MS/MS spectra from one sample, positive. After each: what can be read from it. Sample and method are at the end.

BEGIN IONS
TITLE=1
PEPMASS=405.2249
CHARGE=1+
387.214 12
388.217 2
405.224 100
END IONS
Ion C21H34NaO6+, likely [M+Na]+ of C21H34O6; structure open. RT = 2.9 min.
Assigned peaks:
- 387.214: C21H32NaO5+ (loss of H2O)
- 405.224: C21H34NaO6+ (precursor)
Chance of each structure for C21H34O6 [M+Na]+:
- 16% Sarcostin, CC(O)C1(O)CCC2(O)C3(O)CC=C4CC(O)CCC4(C)C3CC(O)C12C
- 3% CC(O)C1(O)CCC2(O)C3CC=C4CC(O)CCC4(C)C3C(O)C2(O)C1C
- 81% something else

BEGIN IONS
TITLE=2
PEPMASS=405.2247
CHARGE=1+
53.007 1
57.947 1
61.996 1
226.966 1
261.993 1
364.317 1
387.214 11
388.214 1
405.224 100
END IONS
Ion formula probably C21H34NaO6+. RT = 3.1 min.
Assigned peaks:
- 387.214: C21H32NaO5+ (loss of H2O)
- 405.224: C21H34NaO6+ (precursor)
Chance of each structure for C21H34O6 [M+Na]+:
- 17% Stemphyloxin I, CCC(CO)C1C(C)(O)C(=O)C2CC(C)(O)CC(C)C2C1(C)C(=O)C=CO
- 6% Bicycloalternarene B, CC(=CCCC(C)(O)C1CC2=C(CCC(O)C2=O)O1)CCC(O)C(C)(C)O
- 4% Bicycloalternarene A, CC(C)=CCCC(C)(O)C(O)CCC(C)(O)C1CC2=C(CCC(O)C2=O)O1
- 73% something else

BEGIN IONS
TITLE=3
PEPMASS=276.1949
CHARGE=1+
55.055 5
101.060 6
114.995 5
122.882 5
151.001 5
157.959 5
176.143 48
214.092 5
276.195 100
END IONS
Ion formula probably C17H26NO2+. RT = 3.6 min.
Assigned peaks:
- 55.055: C4H7+
- 101.060: C5H9O2+
- 176.143: C12H18N+
- 276.195: C17H26NO2+ (precursor)

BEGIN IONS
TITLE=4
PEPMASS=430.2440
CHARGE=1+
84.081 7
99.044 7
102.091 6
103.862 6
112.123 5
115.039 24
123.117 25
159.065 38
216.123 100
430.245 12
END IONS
[M+H]+ of C21H35NO8, probably COC(=O)CCC(=O)OCCN1C(C)(C)CC(OC(=O)CCC(=O)OC)CC1(C)C. RT = 3.1 min.
Assigned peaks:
- 84.081: C5H10N+ tetrahydropyridinium (piperidine type)
- 99.044: C5H7O2+
- 102.091: C5H12NO+
- 115.039: C5H7O3+ (*C(=O)CCC(=O)OC)
- 123.117: C9H15+
- 159.065: C7H11O4+ (*CCOC(=O)CCC(=O)OC)
- 216.123: C10H18NO4+
- 430.245: C21H36NO8+ (precursor)
Chance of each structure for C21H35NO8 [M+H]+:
- 77% COC(=O)CCC(=O)OCCN1C(C)(C)CC(OC(=O)CCC(=O)OC)CC1(C)C
- 23% something else

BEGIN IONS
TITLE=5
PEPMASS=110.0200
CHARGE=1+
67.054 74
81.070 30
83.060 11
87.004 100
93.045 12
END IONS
Probably not a sample metabolite as such: magnesium adduct ion, MgC2H4N3O+. A better scan would help confirm this. RT = 3.5 min

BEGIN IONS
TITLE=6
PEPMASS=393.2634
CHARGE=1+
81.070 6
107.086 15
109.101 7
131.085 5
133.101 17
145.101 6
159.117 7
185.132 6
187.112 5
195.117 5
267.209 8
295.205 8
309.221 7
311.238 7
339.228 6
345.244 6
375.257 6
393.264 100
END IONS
Ion formula probably C23H37O5+. RT = 3.1 min.
Assigned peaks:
- 81.070: C6H9+
- 107.086: C8H11+
- 109.101: C8H13+
- 131.085: C10H11+
- 133.101: C10H13+
- 145.101: C11H13+
- 159.117: C12H15+
- 185.132: C14H17+
- 187.112: C13H15O+
- 195.117: C15H15+
- 295.205: C21H27O+ (loss of C2H10O4)
- 309.221: C22H29O+ (loss of CH8O4)
- 311.238: C22H31O+ (loss of CH6O4)
- 393.264: C23H37O5+ (precursor)

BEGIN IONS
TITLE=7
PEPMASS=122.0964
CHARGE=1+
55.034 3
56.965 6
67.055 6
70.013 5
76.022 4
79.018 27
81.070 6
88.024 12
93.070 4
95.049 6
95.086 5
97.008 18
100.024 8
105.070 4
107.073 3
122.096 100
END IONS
Ion C8H12N+, likely [M+H]+ of C8H11N; structure open. RT = 3.2 min

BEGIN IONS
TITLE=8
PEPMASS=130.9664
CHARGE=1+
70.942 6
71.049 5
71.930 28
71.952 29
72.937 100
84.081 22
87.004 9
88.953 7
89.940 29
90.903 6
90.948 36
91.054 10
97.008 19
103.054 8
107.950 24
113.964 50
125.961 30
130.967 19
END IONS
Reads as inorganic or metal-containing ion. RT = 3.2 min

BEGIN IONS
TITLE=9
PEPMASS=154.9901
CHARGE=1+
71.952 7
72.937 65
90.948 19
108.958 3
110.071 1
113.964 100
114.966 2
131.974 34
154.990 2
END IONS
Reads as inorganic or metal-containing ion. RT = 3.0 min

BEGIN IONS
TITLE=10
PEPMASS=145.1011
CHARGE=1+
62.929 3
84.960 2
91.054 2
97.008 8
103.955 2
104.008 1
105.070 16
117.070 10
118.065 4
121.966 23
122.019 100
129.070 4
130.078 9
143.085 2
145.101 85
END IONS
Composition C11H13+; not identified further. May be an in-source fragment. Much of the strong signal is not assigned to this ion. RT = 3.0 min

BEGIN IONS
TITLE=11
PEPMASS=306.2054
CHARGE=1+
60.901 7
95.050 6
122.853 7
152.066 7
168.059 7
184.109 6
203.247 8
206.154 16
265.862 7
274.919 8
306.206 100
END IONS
Ion C18H28NO3+, likely [M+H]+ of C18H27NO3; structure open. RT = 3.0 min

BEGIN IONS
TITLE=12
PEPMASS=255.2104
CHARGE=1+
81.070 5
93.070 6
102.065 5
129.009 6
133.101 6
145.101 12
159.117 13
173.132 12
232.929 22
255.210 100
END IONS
Composition C19H27+; not identified further. A better scan would help confirm this. RT = 3.5 min.
Assigned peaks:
- 81.070: C6H9+
- 93.070: C7H9+
- 133.101: C10H13+
- 145.101: C11H13+
- 159.117: C12H15+ (loss of C7H12)
- 173.132: C13H17+ (loss of C6H10)
- 255.210: C19H27+ (precursor)

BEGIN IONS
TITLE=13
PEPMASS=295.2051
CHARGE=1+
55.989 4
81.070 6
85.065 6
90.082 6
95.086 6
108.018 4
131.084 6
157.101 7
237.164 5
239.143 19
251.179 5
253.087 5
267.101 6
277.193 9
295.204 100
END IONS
Ion formula probably C21H27O+. RT = 3.6 min.
Assigned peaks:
- 81.070: C6H9+
- 85.065: C5H9O+
- 95.086: C7H11+
- 131.084: C10H11+
- 157.101: C12H13+
- 237.164: C18H21+ (loss of C3H6O)
- 239.143: C17H19O+ (loss of C4H8)
- 251.179: C19H23+ (loss of C2H4O)
- 295.204: C21H27O+ (precursor)
Chance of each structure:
- 10% CC#CC1CC2=CC(=O)CCC2C2=CCC3(C)CCCC3C21 as [M+H]+
- 7% Guggulsterone e, CC=C1C(=O)CC2C3CCC4=CC(=O)CCC4(C)C3CCC12C as [M+H-H2O]+
- 7% CC1CC=C2C3=C(CCC21)C1(C)CCC(=O)C=C1C1(CC1)C3 as [M+H]+
- 5% CC(=O)C1CCC2c3cc4c(c(C)c3CCC12C)C=CCC4 as [M+H]+
- 3% CC(=O)C1CCC2C3CCc4cc(C)ccc4C3=CCC12C as [M+H]+
- 68% something else

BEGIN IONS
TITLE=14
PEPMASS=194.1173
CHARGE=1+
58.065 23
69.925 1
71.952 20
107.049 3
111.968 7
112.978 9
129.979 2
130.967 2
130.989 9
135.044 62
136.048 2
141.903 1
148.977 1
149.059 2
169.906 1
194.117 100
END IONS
Ion C11H16NO2+, likely [M]+ of C11H16NO2; structure open. RT = 3.4 min.
Assigned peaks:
- 58.065: C3H8N+
- 107.049: C7H7O+ (loss of C4H9NO)
- 135.044: C8H7O2+ (loss of C3H9N)
- 194.117: C11H16NO2+ (precursor)
Chance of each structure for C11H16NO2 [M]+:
- 48% (4-carboxyphenyl)methyl-trimethylazanium, C[N+](C)(C)Cc1ccc(C(=O)O)cc1
- 3% (3-carboxyphenyl)methyl-trimethylazanium, C[N+](C)(C)Cc1cccc(C(=O)O)c1
- 49% something else

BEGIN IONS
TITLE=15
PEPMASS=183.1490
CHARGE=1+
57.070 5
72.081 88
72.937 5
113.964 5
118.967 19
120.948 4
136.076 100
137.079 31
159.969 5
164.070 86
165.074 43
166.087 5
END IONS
Composition C10H19N2O+; not identified further. Much of the strong signal is not assigned to this ion. RT = 3.3 min

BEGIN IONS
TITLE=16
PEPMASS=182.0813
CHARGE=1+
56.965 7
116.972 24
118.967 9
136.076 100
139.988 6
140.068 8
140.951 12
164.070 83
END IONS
Ion C9H12NO3+, likely [M+H]+ of C9H11NO3; structure open. RT = 3.1 min.
Assigned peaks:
- 136.076: C8H10NO+ (loss of CH2O2)
- 164.070: C9H10NO2+ (loss of H2O)
Chance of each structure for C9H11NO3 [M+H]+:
- 13% Tyrosine, NC(Cc1ccc(O)cc1)C(=O)O
- 87% something else

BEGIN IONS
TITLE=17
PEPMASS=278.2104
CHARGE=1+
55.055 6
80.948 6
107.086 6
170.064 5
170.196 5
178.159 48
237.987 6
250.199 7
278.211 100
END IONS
Small ions: 107.086 C8H11+, 55.055 C4H7+. Formula candidates: C17H28NO2+ (score 0.47, explains 50%). RT = 3.5 min

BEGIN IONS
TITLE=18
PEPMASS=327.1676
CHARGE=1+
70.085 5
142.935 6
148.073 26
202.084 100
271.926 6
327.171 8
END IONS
Ion C17H24N2NaO3+, likely [M+Na]+ of C17H24N2O3; structure open. RT = 3.3 min.
Assigned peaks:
- 148.073: C7H11NNaO+
- 202.084: C10H13NNaO2+
- 327.171: C17H24N2NaO3+ (precursor)

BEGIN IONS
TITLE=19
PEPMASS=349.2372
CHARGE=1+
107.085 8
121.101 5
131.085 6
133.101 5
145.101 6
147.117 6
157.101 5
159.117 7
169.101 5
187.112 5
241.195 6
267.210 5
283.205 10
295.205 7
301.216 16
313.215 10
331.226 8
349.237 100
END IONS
[M+H]+ of C21H32O4; best candidate, uncertain: Alfadolone, CC12CC(=O)C3C(CCC4CC(O)CCC43C)C1CCC2C(=O)CO. RT = 3.4 min.
Assigned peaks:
- 107.085: C8H11+
- 121.101: C9H13+
- 131.085: C10H11+
- 133.101: C10H13+
- 145.101: C11H13+
- 147.117: C11H15+
- 157.101: C12H13+
- 159.117: C12H15+
- 169.101: C13H13+
- 187.112: C13H15O+
- 241.195: C18H25+
- 267.210: C20H27+ (loss of CH6O4)
- 283.205: C20H27O+ (loss of CH6O3)
- 295.205: C21H27O+ (loss of 3 H2O)
- 301.216: C20H29O2+ (loss of CH4O2)
- 313.215: C21H29O2+ (loss of 2 H2O)
- 331.226: C21H31O3+ (loss of H2O)
- 349.237: C21H33O4+ (precursor)
Chance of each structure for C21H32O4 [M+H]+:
- 61% Alfadolone, CC12CC(=O)C3C(CCC4CC(O)CCC43C)C1CCC2C(=O)CO
- 7% CC(=O)C1(O)CCC2C3CCC4CC(O)CCC4(C)C3C(=O)CC21C
- 5% CC12CCCCC1CCC1C2C2CC3(C(O)O2)C(C(=O)CO)CCC13
- 4% CC12CCC(O)CC1CCC1C2C(=O)CC2(C)C1CCC(=O)C2(C)O
- 23% something else

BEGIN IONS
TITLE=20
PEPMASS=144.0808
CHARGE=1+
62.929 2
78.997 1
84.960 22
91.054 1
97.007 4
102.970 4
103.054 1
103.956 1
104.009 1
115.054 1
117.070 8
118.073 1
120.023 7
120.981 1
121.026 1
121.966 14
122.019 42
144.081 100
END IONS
Composition C10H10N+; not identified further. May be an in-source fragment. RT = 3.3 min

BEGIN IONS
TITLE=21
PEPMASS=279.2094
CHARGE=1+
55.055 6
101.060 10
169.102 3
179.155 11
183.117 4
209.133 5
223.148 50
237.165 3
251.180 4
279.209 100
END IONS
Losses from the precursor: C4H8 to 223.148. Small ions: 55.055 C4H7+. Formula candidates: C21H27+ (score 0.17, explains 61%). RT = 3.3 min

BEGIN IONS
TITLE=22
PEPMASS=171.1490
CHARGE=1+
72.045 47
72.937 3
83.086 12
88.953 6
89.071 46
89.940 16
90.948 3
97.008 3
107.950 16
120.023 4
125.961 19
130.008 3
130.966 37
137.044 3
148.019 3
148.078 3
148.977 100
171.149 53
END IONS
Ion formula probably C9H19N2O+. RT = 3.4 min

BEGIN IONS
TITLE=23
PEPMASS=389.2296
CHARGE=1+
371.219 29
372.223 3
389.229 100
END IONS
[M+Na]+ of C21H34O5; best candidate, uncertain: Arbaprostil, CCCCCC(C)(O)C=CC1C(O)CC(=O)C1CC=CCCCC(=O)O. RT = 3.4 min.
Assigned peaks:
- 371.219: C21H32NaO4+ (loss of H2O)
- 389.229: C21H34NaO5+ (precursor)
Chance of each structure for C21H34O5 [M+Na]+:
- 65% Arbaprostil, CCCCCC(C)(O)C=CC1C(O)CC(=O)C1CC=CCCCC(=O)O
- 4% Prostaglandin E2 methyl ester, CCCCCC(O)C=CC1C(O)CC(=O)C1CC=CCCCC(=O)OC
- 3% CCCCCC(O)C=CC1C(CCCCCCC(=O)O)=C(C=O)CC1O
- 28% something else

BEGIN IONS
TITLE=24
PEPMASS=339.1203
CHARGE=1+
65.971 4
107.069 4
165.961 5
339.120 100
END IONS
Composition C18H20NaO5+; not identified further. This ion alone may not settle the call. RT = 3.2 min

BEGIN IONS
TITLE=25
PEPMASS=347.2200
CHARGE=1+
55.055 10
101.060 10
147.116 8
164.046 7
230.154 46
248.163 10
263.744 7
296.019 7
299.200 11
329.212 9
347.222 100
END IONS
Ion formula probably C21H31O4+. RT = 3.5 min

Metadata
Organism: Rattus
MS platform: Q Exactive
Preparation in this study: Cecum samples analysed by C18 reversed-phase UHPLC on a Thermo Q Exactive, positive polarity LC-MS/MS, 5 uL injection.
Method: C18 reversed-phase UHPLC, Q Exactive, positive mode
Material: cecum
Title: SEED - Rat Cecum
